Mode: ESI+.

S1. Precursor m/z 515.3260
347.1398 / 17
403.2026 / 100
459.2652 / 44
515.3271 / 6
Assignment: Likely formula C31H47O4P ([M+H]+, ion C31H48O4P+). Retention 1793 s.
Peak formulas, by exact mass: 515.3271 C31H48O4P+ precursor; 459.2652 C27H40O4P+ loss of C4H8; 403.2026 C23H32O4P+ loss of C8H16; 347.1398 C19H24O4P+ loss of C12H24

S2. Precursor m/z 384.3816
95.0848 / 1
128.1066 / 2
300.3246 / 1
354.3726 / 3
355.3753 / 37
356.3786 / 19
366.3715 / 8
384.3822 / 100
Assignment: Tentative composition C24H50NO2+. Retention 1749 s.

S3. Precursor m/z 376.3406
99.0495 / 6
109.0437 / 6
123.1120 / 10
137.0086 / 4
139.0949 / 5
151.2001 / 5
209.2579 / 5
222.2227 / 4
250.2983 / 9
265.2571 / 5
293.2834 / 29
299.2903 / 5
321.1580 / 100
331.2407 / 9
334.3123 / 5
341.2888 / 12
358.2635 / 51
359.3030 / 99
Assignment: Tentative composition C21H46NO4+. Retention 1818 s.

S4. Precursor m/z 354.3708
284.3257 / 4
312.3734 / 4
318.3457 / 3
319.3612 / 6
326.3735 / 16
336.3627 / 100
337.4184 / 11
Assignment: Tentative composition C23H48NO+. Retention 1758 s.
Peak formulas, by exact mass: 336.3627 C23H46N+ loss of H2O

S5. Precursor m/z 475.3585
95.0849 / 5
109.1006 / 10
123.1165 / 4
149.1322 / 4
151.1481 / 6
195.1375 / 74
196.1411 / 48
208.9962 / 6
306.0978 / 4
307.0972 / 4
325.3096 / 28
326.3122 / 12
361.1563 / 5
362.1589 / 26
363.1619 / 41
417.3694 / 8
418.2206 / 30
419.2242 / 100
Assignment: By mass alone: 151.1481 C11H19+, 109.1006 C8H13+. Retention 1750 s.

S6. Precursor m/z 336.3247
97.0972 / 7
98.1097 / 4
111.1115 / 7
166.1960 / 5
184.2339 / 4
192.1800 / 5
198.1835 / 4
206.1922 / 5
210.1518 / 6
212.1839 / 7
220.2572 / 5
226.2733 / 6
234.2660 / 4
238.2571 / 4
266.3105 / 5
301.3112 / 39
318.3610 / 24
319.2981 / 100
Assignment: Tentative composition C22H42NO+. Retention 1766 s.
Peak formulas, by exact mass: 319.2981 C22H39O+ loss of NH3

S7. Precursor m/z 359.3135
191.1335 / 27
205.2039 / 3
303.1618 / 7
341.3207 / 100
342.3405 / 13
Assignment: Tentative composition C21H43O4+. A better scan would help confirm this. Some main peaks are unassigned, so the spectrum may be mixed. Retention 1743 s.

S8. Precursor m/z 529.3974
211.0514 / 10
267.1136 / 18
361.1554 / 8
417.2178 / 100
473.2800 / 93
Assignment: Tentative composition C32H53N2O4+. Another ion of the same compound would help confirm this. Some main peaks are unassigned, so the spectrum may be mixed. Retention 1760 s.

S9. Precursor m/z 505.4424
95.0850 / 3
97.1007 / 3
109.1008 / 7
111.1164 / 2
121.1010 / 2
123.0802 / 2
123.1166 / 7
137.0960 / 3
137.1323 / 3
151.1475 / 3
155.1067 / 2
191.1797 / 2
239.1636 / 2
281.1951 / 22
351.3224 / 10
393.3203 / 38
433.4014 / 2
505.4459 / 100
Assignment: By mass alone: 155.1067 C9H15O2+, 151.1475 C11H19+, 137.1323 C10H17+, 137.0960 C9H13O+, 123.1166 C9H15+, 123.0802 C8H11O+, 121.1010 C9H13+, 111.1164 C8H15+, 109.1008 C8H13+, 97.1007 C7H13+, 95.0850 C7H11+. Tentative formulas, best first: C29H61O6+ (89% of fragment height). Retention 1783 s.

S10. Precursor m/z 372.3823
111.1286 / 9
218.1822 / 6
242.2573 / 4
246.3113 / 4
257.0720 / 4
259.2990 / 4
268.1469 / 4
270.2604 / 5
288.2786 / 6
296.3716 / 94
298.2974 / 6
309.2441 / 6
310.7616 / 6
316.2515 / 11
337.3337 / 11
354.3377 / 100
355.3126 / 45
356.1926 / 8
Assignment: Tentative composition C23H50NO2+. Retention 1801 s.

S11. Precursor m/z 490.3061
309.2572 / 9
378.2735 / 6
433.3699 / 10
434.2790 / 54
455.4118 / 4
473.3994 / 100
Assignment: Tentative composition C28H45NO4P+. Another ion of the same compound would help confirm this. Some main peaks are unassigned, so the spectrum may be mixed. Retention 1779 s.

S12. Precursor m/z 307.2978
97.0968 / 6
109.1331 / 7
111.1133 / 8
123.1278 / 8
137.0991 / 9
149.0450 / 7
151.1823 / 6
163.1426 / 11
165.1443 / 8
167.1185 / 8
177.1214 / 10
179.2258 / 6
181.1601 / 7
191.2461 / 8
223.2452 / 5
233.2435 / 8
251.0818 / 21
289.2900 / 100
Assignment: Composition C21H39O+; not identified further. A better scan would help confirm this. Retention 1772 s.

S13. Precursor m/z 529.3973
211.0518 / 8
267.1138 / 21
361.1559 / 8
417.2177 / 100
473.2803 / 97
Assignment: Tentative composition C32H53N2O4+. Another ion of the same compound would help confirm this. Some main peaks are unassigned, so the spectrum may be mixed. Retention 1821 s.

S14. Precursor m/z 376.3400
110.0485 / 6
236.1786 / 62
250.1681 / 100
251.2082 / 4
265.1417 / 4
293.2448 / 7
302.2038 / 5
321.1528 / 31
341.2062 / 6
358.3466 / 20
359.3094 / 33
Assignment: Tentative composition C21H46NO4+. Retention 1748 s.

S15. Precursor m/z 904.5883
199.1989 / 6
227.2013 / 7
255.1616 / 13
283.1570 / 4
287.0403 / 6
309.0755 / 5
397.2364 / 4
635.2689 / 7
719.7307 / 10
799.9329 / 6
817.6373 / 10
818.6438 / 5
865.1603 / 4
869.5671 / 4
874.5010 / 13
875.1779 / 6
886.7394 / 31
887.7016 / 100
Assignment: Tentative composition C47H87NO13P+. Some main peaks are unassigned, so the spectrum may be mixed. Retention 1782 s.

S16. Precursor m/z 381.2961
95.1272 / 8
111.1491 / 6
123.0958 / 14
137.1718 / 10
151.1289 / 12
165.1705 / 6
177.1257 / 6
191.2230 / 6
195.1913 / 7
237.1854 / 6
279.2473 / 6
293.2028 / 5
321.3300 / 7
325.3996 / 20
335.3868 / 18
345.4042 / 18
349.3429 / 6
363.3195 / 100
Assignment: Tentative composition C21H42NaO4+. A better scan would help confirm this. Retention 1796 s.

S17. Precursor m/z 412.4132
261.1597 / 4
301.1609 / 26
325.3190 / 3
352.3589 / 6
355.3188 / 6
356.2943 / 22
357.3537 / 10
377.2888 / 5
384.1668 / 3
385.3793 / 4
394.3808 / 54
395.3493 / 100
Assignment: Composition C26H54NO2+; not identified further. A better scan would help confirm this. Some main peaks are unassigned, so the spectrum may be mixed. Retention 1805 s.

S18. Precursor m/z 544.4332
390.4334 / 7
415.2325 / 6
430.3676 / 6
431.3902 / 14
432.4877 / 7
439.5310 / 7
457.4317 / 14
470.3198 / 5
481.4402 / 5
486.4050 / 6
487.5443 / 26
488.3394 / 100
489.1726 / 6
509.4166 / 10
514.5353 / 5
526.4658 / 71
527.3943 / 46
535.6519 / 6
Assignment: Tentative composition C34H58NO4+. A better scan would help confirm this. Some main peaks are unassigned, so the spectrum may be mixed. Retention 1806 s.

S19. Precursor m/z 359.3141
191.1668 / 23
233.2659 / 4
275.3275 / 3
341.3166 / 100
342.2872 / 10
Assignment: Tentative composition C21H43O4+. A better scan would help confirm this. Some main peaks are unassigned, so the spectrum may be mixed. Retention 1812 s.

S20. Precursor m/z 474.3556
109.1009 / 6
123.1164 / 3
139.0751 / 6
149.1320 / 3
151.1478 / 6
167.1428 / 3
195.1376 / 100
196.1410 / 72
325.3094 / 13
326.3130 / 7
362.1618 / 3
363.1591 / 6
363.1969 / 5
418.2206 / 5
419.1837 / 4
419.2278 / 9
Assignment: Tentative composition C29H48NO4+. A better scan would help confirm this. Retention 1809 s.
Peak formulas, by exact mass: 325.3094 C21H41O2+ loss of C8H7NO2; 195.1376 C12H19O2+; 151.1478 C11H19+; 139.0751 C8H11O2+; 109.1009 C8H13+

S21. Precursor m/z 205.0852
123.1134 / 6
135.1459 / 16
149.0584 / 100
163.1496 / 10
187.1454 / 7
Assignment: Tentative composition C12H13O3+. A better scan would help confirm this. Retention 1795 s.
Peak formulas, by exact mass: 149.0584 C9H9O2+ loss of C3H4O

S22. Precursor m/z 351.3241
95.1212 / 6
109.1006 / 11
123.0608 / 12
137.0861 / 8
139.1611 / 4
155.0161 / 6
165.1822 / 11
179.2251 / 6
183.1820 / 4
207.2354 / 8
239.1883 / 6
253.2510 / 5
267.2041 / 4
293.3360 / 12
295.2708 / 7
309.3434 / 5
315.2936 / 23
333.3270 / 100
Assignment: Composition C23H43O2+; not identified further. A better scan would help confirm this. Some main peaks are unassigned, so the spectrum may be mixed. Retention 1804 s.

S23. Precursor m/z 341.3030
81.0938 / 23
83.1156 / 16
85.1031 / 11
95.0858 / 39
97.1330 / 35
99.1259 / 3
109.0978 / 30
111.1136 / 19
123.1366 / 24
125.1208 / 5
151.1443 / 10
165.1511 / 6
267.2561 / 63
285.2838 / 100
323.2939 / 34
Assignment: Tentative composition C21H41O3+. Retention 1776 s.

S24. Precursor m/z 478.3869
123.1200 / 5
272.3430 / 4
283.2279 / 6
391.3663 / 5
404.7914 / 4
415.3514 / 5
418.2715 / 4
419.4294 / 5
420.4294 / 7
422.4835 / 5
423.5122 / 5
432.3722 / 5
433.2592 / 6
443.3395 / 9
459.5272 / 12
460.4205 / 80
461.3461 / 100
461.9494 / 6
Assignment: Tentative composition C29H52NO4+. Retention 1815 s.

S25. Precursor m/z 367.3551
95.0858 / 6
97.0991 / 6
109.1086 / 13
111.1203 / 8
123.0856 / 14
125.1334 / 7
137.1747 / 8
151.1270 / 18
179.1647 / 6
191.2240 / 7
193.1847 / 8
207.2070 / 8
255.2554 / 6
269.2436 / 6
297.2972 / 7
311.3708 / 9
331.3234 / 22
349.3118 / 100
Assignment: Tentative composition C24H47O2+. Some main peaks are unassigned, so the spectrum may be mixed. Retention 1746 s.

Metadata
Source: Homo sapiens
Mass spectrometer: LTQ Orbitrap Velos
Preparation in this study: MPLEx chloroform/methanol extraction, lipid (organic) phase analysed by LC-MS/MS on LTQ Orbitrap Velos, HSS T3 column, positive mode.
This injection: extract: MPLEx chloroform phase (lipids); material: primary human microvascular endothelial cells; method: lipidomics, positive mode, HSS T3 column, LTQ Orbitrap Velos; time: 12 h; treatment: mock infection
Dataset: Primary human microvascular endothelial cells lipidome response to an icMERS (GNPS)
Keywords: omics, lipidomics, MERS-CoV
